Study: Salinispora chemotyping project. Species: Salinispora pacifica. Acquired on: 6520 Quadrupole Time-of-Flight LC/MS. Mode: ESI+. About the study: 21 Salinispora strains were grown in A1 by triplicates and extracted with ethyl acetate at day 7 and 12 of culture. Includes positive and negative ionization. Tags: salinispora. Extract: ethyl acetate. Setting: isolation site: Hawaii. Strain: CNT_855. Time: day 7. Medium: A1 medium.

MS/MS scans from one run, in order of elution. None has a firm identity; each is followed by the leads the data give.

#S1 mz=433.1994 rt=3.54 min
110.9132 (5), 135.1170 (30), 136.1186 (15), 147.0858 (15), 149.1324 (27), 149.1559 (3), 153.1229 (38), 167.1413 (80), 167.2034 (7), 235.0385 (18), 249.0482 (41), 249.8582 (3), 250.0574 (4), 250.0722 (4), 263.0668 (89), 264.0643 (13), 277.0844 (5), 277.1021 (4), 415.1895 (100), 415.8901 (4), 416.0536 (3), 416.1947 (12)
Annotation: By mass alone: 149.1324 C11H17+, 135.1170 C10H15+. No confident formula. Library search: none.

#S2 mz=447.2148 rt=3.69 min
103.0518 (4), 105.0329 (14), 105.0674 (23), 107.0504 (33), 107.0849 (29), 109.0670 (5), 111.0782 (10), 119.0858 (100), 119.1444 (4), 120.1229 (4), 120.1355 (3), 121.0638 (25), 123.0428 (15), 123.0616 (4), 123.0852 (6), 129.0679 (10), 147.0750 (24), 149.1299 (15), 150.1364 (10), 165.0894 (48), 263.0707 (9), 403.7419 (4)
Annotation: By mass alone: 147.0750 C5H11N2O3+, 119.0858 C9H11+, 107.0849 C8H11+. No confident formula. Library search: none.

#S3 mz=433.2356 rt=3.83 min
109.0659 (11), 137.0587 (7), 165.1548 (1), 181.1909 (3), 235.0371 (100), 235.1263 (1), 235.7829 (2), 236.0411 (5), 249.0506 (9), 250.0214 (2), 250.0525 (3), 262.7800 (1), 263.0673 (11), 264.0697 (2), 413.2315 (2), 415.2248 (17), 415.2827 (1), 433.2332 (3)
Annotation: Precursor loses H2O to 415.2248. Candidate ion formulas, none certain: C23H33N2O6+ 0.44. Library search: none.

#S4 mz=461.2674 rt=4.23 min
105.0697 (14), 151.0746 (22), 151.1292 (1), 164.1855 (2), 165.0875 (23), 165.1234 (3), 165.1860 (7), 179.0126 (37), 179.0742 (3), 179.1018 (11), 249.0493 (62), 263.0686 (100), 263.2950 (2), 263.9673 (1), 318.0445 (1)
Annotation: By mass alone: 105.0697 C8H9+. Candidate ion formulas, none certain: C22H41N2O6S+ 0.14. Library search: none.

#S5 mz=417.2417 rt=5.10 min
105.0665 (5, C3H9N2O2+), 119.0861 (100, C9H11+), 119.1293 (4), 123.0404 (12, C2H7N2O4+), 123.9510 (3), 137.0733 (3), 137.1589 (6), 147.0797 (7, C10H11O+), 165.0896 (63, C10H13O2+), 165.1281 (6, C11H17O+), 188.0892 (2), 205.8653 (8), 263.0687 (94), 263.1427 (4), 280.7626 (4), 298.0219 (6)
Annotation: Tentative composition C23H33N2O5+. A better scan would help confirm this. (p = 0.77)

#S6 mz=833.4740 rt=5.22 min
109.0633 (17), 136.9674 (2), 137.0596 (48, C8H9O2+), 137.0896 (4), 198.9750 (3), 217.0290 (26), 217.0657 (2), 235.0354 (100, C8H12O6P+), 235.0996 (5), 235.2544 (2), 236.0377 (1), 336.3272 (1), 415.5026 (1), 469.7081 (1), 479.2279 (1), 480.4703 (3), 636.6614 (2), 645.3719 (1), 670.4056 (3)
Annotation: Tentative composition C42H75O12P2+. This ion alone may not settle the call. (p = 0.60)

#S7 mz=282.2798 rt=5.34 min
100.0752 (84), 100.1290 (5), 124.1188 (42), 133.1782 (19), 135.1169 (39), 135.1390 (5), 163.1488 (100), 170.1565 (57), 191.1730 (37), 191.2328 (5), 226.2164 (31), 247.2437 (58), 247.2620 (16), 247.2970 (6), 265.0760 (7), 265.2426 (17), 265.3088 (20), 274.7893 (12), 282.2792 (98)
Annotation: C18H36NO+; most likely C18H35NO as [M+H]+. No structure assigned.

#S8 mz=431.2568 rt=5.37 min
137.0566 (9), 150.1720 (1), 151.0769 (13), 155.0672 (4), 233.8422 (4), 235.0374 (57), 247.7556 (2), 249.0515 (100, C9H14O6P+), 249.1156 (2), 250.0577 (8), 263.0692 (9, C10H16O6P+), 280.3313 (3)
Annotation: C22H40O6P+; most likely C22H39O6P as [M+H]+. No structure assigned. A better scan would help confirm this. (p = 0.73).
Possible structures for C22H39O6P [M+H]+ (probability): 35% Salinipostin H, CCCCCCCCCCCCCOP1(=O)OCC2COC(=O)C2=C(CCC)O1; 65% other

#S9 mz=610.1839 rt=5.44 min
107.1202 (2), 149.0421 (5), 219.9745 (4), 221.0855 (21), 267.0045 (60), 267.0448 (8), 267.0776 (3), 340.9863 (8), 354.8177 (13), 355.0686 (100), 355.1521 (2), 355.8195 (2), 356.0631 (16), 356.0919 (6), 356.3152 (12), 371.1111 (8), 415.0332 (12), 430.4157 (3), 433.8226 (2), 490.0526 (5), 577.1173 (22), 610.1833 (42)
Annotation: Reads as siloxane background ion. A better scan would help confirm this. (p = 0.93)

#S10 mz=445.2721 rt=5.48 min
105.0358 (10), 105.0683 (24), 108.0569 (4), 109.1006 (17, C8H13+), 109.1263 (3), 111.0417 (14), 114.1369 (4), 114.1539 (2), 117.0691 (24, C9H9+), 119.0463 (20), 119.0861 (100, C9H11+), 119.1331 (4), 123.0415 (5), 132.0576 (14, C9H8O+•), 136.1095 (2), 137.0499 (7), 147.0773 (20), 147.1180 (3), 165.0885 (28), 166.0929 (5), 179.0098 (8, C5H8O5P+), 343.0224 (3)
Annotation: C23H42O6P+; most likely C23H41O6P as [M+H]+. No structure assigned. A better scan would help confirm this. (p = 0.78).
Possible structures for C23H41O6P [M+H]+ (probability): 18% Salinipostin C, CCCCCCCCCCCCCOP1(=O)OCC2COC(=O)C2=C(CCCC)O1; 15% Salinipostin E, CCCCCCCCCCCCCOP1(=O)OCC2COC(=O)C2=C(CC(C)C)O1; 67% other

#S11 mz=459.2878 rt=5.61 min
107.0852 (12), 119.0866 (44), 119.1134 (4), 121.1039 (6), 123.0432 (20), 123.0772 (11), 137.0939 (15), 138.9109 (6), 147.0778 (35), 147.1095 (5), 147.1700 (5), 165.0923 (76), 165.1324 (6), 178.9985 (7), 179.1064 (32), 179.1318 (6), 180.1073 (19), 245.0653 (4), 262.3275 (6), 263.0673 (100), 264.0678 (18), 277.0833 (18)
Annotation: Tentative composition C24H44O6P+. A better scan would help confirm this.

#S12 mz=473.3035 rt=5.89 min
121.1039 (5), 147.0810 (30, C10H11O+), 165.0869 (3), 223.0768 (2), 249.0503 (35, C9H14O6P+), 249.1158 (3), 263.0670 (100, C10H16O6P+), 263.1319 (4), 263.8090 (2), 264.0250 (14), 264.0705 (5), 275.8805 (3), 277.0787 (19), 429.3191 (2)
Annotation: Tentative composition C25H46O6P+. (p = 0.59).
Possible structures for C25H45O6P [M+H]+ (probability): 38% Salinipostin A, CCCCCCCCCCCCCCCOP1(=O)OCC2COC(=O)C2=C(CCCC)O1; 7% Cyclipostin T, CCCCCCCCCCCCCCCCOP1(=O)OCC2COC(=O)C2=C(CCC)O1; 55% other

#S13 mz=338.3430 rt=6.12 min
101.0975 (3), 107.0852 (4, C8H11+), 111.1162 (8, C8H15+), 123.1168 (4, C9H15+), 127.1107 (5, C8H15O+), 128.1076 (7, C7H14NO+), 135.1170 (6, C10H15+), 139.1111 (3, C9H15O+), 142.1228 (3, C8H16NO+), 167.1455 (3), 169.1598 (5), 184.1668 (3), 198.1848 (3, C12H24NO+), 240.1958 (5), 241.2357 (4), 254.2439 (6), 268.2651 (5), 303.3051 (5, C22H39+ loss of H2O + NH3), 304.3085 (3), 321.3167 (13, C22H41O+ loss of NH3), 322.3188 (9), 338.3416 (100, C22H44NO+ precursor)
Annotation: A weak lead: FA 22:1 amide, C22H43NO, [M+H]+. (p = 0.54)

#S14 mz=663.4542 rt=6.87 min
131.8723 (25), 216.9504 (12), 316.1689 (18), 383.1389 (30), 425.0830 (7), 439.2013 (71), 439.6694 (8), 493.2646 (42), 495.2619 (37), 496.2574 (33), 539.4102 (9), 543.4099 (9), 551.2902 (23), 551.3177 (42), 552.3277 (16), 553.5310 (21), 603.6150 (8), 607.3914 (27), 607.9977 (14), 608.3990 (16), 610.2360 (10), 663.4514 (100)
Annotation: C42H64O4P+; most likely C42H63O4P as [M+H]+. No structure assigned.
